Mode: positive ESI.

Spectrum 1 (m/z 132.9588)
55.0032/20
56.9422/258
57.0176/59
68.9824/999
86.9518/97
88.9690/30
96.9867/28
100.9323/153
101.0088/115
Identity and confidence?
Reads as inorganic or metal-containing ion. RT = 17.9 min

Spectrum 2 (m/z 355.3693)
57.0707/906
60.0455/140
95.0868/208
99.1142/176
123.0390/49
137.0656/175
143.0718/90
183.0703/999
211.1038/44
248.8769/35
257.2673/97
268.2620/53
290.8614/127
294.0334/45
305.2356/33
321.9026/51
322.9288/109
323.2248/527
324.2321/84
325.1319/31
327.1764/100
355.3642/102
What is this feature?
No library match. No confident formula. RT = 17.9 min

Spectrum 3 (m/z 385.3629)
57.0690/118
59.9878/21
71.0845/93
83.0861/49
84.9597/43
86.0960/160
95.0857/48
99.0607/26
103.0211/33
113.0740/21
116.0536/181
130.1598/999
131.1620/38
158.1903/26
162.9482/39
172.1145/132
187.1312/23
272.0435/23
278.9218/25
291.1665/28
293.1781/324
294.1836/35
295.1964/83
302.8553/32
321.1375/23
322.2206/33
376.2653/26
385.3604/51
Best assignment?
Ion C23H49N2S+, likely [M+H]+ of C23H48N2S; structure open. Class: Thioureas. A better scan would help confirm this. RT = 18.0 min.
Ranked candidates for C23H48N2S [M+H]+: 0.20 CCCCCCCCCCCCCCNC(=S)N(CCCC)CCCC (in silico); 0.80 not listed
Annotated peaks: m/z 57.0690 C4H9+; m/z 71.0845 C5H11+; m/z 83.0861 C6H11+; m/z 86.0960 C5H12N+; m/z 95.0857 C7H11+; m/z 116.0536 C5H10NS+; m/z 130.1598 C8H20N+; m/z 172.1145 C9H18NS+; m/z 385.3604 C23H49N2S+ (precursor)

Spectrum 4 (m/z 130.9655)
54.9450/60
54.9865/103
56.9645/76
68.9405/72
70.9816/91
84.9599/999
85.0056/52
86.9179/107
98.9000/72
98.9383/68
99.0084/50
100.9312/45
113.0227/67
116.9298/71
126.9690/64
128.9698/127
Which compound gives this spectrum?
Reads as inorganic or metal-containing ion. A better scan would help confirm this. RT = 18.0 min

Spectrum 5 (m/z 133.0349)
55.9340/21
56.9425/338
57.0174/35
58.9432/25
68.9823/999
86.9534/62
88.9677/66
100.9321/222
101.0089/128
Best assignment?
Reads as magnesium adduct ion (MgC3H9O4+). RT = 18.0 min

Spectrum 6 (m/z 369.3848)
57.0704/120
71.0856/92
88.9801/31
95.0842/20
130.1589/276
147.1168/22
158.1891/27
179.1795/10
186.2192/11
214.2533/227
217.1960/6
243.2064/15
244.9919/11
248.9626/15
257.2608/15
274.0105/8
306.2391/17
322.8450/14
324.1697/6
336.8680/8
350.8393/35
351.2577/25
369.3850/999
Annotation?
Tentatively 1-octyl-3-tetradecylurea, CCCCCCCCCCCCCCNC(=O)NCCCCCCCC or a related isomer (C23H48N2O, [M+H]+). Class: Organic carbonic acids and derivatives. RT = 18.1 min.
Ranked candidates for C23H48N2O [M+H]+: 0.33 1-octyl-3-tetradecylurea, CCCCCCCCCCCCCCNC(=O)NCCCCCCCC; 0.67 not listed
Annotated peaks: m/z 57.0704 C4H9+; m/z 71.0856 C5H11+; m/z 95.0842 C7H11+; m/z 130.1589 C8H20N+; m/z 147.1168 C11H15+; m/z 158.1891 C10H24N+; m/z 214.2533 C14H32N+ (C9H17NO lost); m/z 257.2608 C15H33N2O+ (C8H16 lost); m/z 369.3850 C23H49N2O+ (precursor)

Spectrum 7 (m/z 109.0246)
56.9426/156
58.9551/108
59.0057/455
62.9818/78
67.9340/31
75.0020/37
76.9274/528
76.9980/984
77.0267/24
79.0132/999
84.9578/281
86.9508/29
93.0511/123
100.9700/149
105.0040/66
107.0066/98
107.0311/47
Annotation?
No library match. No confident formula. Losses from the precursor: CH2O to 79.0132, CH4O to 76.9980. RT = 18.1 min

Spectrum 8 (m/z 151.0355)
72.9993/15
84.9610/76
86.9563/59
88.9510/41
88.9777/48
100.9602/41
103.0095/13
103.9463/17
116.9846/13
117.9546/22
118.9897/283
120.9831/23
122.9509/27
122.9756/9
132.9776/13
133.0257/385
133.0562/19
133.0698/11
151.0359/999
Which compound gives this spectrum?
Ion formula probably C3H7N2O5+. A better scan would help confirm this. RT = 18.2 min

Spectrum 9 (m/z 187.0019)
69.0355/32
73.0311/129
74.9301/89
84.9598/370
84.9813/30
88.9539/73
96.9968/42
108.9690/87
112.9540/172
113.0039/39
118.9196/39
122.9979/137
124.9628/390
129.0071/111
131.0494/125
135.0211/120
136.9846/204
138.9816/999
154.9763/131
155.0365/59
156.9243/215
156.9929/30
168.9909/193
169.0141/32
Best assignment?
Reads as inorganic or metal-containing ion. A better scan would help confirm this. RT = 18.2 min

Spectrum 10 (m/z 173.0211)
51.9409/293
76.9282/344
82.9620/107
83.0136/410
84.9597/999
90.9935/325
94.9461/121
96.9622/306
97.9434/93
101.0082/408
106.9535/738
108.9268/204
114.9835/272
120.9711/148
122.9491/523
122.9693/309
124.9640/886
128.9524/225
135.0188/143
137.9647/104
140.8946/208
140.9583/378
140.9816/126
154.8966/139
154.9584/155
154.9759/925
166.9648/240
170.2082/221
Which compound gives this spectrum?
Ion formula probably C3H10O6P+. A better scan would help confirm this. Much of the strong signal is not assigned to this ion. RT = 18.2 min

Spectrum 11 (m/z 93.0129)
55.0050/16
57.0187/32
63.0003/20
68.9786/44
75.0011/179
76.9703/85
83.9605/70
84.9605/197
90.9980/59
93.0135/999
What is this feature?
Reads as inorganic or metal-containing ion. RT = 18.2 min

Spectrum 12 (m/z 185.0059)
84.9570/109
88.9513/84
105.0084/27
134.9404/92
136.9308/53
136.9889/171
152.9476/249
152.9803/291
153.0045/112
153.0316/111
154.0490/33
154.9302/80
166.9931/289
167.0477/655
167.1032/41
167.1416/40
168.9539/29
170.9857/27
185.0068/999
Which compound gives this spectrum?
Ion formula probably C5H6NaO6+. RT = 18.3 min

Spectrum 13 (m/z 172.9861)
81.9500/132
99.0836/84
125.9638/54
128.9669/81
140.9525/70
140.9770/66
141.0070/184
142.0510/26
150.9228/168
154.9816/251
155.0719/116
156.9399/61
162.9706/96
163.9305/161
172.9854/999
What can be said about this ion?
Reads as inorganic or metal-containing ion. A better scan would help confirm this. RT = 18.3 min

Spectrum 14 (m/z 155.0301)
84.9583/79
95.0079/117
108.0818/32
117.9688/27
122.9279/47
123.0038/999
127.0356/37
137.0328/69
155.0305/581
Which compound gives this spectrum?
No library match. No confident formula. Losses from the precursor: CH4O to 123.0038, C2H4O2 to 95.0079. RT = 18.4 min

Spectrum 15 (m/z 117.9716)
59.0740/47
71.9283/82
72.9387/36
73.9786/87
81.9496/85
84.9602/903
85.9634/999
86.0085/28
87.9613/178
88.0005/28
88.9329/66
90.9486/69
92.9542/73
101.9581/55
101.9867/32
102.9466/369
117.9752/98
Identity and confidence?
Reads as inorganic or metal-containing ion. RT = 18.4 min

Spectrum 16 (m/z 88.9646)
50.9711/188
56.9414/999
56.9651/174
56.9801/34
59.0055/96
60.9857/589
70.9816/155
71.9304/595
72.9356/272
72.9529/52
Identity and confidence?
Reads as inorganic or metal-containing ion. RT = 18.4 min

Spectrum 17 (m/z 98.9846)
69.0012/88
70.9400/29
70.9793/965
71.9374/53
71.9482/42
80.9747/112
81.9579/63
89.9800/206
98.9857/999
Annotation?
Reads as inorganic or metal-containing ion. A better scan would help confirm this. RT = 18.4 min

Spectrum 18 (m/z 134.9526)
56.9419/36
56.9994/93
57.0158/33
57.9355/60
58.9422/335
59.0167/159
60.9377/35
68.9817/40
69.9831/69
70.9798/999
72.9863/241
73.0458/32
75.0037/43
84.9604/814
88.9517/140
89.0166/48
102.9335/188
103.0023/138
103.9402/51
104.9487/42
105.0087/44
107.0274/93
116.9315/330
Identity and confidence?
Reads as inorganic or metal-containing ion. RT = 18.5 min

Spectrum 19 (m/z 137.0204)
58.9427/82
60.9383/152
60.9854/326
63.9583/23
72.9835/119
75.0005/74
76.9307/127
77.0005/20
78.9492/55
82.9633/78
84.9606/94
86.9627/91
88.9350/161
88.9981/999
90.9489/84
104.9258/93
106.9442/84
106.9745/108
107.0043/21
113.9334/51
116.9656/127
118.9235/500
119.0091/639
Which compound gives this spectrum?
Reads as inorganic or metal-containing ion. RT = 18.5 min

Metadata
MS platform: 6545 Q-TOF LC/MS
Study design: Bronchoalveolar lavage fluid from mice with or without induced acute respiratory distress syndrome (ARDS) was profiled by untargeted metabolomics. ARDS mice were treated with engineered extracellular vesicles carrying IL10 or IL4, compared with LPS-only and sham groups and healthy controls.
Run type: blank
Study: Metadata upload MSV000089900 -GNPS - Untargeted metabolomics of mice BALF (treatment of ARDS with engineered EVs) (POSITIVE mode)
